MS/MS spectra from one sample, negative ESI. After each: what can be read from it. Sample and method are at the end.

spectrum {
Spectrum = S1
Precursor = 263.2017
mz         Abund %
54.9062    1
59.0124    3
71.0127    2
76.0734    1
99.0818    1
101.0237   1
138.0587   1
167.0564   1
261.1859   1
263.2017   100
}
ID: Tentative composition C17H27O2-. Collision energy 27.5.

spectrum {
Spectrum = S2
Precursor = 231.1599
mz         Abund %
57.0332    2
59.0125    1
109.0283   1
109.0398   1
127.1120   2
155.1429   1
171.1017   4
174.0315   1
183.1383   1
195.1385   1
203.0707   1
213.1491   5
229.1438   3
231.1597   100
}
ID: Neutral losses: H2O to 213.1491, 2 H2O to 195.1385. Formula: undetermined. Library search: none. Collision energy 27.5.

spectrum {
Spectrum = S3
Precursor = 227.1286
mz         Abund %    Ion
165.1277   18
183.1383   100        C11H19O2- (loss of CO2)
184.1417   8
227.1286   15         C12H19O4- (precursor)
}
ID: Tentative composition C12H19O4-. This spectrum alone may not be enough to confirm it. Estimated probability 0.83. Collision energy 27.5.

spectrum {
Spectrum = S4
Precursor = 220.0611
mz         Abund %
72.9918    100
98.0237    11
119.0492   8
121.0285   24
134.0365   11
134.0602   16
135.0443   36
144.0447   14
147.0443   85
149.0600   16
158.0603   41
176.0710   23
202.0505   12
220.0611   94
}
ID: Neutral losses: H2O to 202.0505, CO2 to 176.0710, C3H2O3 to 134.0602. Formula: undetermined. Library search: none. Collision energy 27.5.

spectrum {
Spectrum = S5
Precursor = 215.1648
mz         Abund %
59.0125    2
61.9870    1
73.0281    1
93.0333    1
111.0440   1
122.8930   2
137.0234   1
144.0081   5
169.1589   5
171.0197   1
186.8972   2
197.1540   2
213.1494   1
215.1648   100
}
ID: Tentative composition C12H23O3-. Collision energy 27.5.

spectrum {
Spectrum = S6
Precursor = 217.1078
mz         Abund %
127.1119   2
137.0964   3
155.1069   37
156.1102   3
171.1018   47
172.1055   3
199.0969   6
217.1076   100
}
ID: Neutral losses: H2O to 199.0969, CH2O2 to 171.1018. Formula: undetermined. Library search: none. Collision energy 27.5.

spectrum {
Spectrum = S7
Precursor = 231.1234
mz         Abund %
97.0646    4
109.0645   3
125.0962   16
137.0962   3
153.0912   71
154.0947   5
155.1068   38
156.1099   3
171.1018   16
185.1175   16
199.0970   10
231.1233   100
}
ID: Neutral losses: CH4O to 199.0970, CH2O2 to 185.1175, C2H4O2 to 171.1018. Formula: undetermined. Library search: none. Collision energy 27.5.

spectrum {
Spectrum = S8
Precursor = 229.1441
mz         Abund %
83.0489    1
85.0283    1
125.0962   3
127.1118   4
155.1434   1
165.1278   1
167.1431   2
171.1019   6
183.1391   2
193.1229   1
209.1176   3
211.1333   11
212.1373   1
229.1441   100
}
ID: Neutral losses: H2O to 211.1333, CH2O2 to 183.1391. Formula: undetermined. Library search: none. Collision energy 27.5.

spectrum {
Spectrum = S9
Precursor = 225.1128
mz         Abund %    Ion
59.0125    7
73.0282    17
93.0333    6
95.0491    7
101.0231   7
156.0555   5
157.0507   6          C7H9O4- (loss of C5H8)
163.1121   20         C11H15O- (loss of CH2O3)
181.1227   97         C11H17O2- (loss of CO2)
182.1258   6
199.0617   5
207.1024   12         C12H15O3- (loss of H2O)
210.0527   8
225.1127   100        C12H17O4- (precursor)
}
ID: Tentative composition C12H17O4-. This spectrum alone may not be enough to confirm it. Estimated probability 0.76. Collision energy 27.5.

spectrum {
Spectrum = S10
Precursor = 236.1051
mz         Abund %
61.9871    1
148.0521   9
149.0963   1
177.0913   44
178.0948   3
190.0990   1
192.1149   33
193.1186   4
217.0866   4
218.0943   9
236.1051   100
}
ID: Neutral losses: H2O to 218.0943, CO2 to 192.1149. Formula: undetermined. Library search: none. Collision energy 27.5.

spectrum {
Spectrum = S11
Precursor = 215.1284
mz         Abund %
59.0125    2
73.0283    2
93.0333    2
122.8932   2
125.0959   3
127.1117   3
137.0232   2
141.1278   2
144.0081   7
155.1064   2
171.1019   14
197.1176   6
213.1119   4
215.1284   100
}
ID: Neutral losses: H2O to 197.1176, C2H2O3 to 141.1278. Formula: undetermined. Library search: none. Collision energy 27.5.

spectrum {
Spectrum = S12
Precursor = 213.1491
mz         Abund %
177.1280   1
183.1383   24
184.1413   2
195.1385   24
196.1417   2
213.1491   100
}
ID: Neutral losses: H2O to 195.1385, CH2O to 183.1383. Formula: undetermined. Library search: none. Collision energy 27.5.

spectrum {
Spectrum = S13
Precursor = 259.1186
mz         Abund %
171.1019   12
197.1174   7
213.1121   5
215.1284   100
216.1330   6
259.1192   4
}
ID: Neutral losses: CO2 to 215.1284. Tentative formulas, best first: C12H19O6-, score 0.66. Top candidate: [M-H]- of C12H20O6. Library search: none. Collision energy 27.5.

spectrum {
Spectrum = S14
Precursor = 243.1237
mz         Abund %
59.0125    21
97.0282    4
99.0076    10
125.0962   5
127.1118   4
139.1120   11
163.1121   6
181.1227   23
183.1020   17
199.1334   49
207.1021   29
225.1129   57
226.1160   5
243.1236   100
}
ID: Neutral losses: H2O to 225.1129, 2 H2O to 207.1021, CO2 to 199.1334, C2H4O2 to 183.1020. Formula: undetermined. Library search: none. Collision energy 27.5.

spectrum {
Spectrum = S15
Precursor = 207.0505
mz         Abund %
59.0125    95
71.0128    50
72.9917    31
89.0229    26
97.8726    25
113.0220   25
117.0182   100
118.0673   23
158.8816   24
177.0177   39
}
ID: Ion C7H11O7-, likely [M-H]- of C7H12O7; structure open. Collision energy 27.5.

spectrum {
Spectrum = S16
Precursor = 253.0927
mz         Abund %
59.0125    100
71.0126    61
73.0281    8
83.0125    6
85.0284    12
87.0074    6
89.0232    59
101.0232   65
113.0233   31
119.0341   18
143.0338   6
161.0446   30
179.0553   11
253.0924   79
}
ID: Tentative composition C9H17O8-. This spectrum alone may not be enough to confirm it. Collision energy 27.5.

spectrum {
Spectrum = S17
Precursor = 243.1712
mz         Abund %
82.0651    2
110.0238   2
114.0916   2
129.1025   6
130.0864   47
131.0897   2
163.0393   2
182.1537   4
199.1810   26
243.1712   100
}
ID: Tentative composition C12H23N2O3-. This spectrum alone may not be enough to confirm it. Collision energy 27.5.

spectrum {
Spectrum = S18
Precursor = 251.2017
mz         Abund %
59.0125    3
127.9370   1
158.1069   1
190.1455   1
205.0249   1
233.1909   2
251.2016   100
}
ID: Tentative composition C16H27O2-. Collision energy 27.5.

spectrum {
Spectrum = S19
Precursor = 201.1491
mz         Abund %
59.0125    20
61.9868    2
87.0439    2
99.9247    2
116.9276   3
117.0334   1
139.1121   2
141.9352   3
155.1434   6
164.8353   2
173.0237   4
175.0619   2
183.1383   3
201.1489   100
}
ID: Neutral losses: H2O to 183.1383, CH2O2 to 155.1434. Formula: undetermined. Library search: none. Collision energy 27.5.

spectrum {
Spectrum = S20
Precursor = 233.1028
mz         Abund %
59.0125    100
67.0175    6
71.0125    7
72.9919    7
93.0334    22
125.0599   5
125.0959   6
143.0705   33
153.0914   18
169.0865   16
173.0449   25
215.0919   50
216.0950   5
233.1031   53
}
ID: Neutral losses: H2O to 215.0919, CH2O2 + H2O to 169.0865. Formula: undetermined. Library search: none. Collision energy 27.5.

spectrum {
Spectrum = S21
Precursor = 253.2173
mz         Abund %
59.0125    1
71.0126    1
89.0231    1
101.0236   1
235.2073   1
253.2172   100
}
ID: Tentative composition C16H29O2-. Collision energy 27.5.

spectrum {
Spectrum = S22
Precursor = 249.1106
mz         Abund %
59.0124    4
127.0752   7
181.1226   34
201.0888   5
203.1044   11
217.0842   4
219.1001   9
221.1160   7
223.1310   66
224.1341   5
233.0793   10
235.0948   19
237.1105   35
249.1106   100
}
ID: Neutral losses: CO to 221.1160, CH2O to 219.1001. Formula: undetermined. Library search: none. Collision energy 27.5.

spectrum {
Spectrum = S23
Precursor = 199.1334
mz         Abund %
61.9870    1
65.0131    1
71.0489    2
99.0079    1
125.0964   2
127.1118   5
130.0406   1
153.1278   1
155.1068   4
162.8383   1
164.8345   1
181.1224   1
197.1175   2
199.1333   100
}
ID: Neutral losses: H2O to 181.1224, CH2O2 to 153.1278. Formula: undetermined. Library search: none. Collision energy 27.5.

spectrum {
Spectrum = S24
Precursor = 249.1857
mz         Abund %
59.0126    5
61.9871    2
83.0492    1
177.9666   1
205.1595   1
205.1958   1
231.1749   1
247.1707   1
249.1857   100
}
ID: Neutral losses: H2O to 231.1749, CO2 to 205.1958. Formula: undetermined. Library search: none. Collision energy 27.5.

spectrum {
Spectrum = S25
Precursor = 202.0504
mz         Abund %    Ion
93.0331    7
103.0540   5
117.0336   14
121.0283   13
121.0650   17
130.0411   8
131.0493   57
132.0443   16
133.0282   5
157.0526   8
158.0603   100        C10H8NO- (loss of CO2)
159.0643   7
175.0395   27         C10H7O3- (loss of HCN)
202.0503   61         C11H8NO3- (precursor)
}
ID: Ion C11H8NO3-, likely [M-H]- of C11H9NO3; structure open. Estimated probability 0.87. Collision energy 27.5.

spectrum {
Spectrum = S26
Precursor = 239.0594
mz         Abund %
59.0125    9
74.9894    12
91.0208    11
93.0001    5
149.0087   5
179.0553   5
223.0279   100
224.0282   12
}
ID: Tentative formulas, best first: C8H15O6S-, score 0.11. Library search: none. Collision energy 27.5.

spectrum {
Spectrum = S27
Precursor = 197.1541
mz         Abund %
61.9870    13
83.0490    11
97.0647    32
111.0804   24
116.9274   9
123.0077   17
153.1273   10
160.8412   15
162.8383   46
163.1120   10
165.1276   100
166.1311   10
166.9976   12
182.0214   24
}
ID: Neutral losses: CH4O to 165.1276. Formula: undetermined. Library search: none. Collision energy 27.5.

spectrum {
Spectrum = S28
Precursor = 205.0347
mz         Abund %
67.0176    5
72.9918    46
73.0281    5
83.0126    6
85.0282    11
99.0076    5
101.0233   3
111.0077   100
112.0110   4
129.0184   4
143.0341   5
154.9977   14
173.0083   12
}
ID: Neutral losses: CH4O to 173.0083, C5H8O4 to 72.9918. Formula: undetermined. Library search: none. Collision energy 27.5.

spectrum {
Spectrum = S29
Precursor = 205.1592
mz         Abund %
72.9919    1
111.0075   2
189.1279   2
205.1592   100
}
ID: Composition C14H21O-; not identified further. Collision energy 27.5.

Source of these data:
Species named by the depositors: Polygonatum cyrtonema
Instrument: Q Exactive
Data set: Reference metabolome of Polygonatum cyrtonema, several tissues, redundant spectra removed
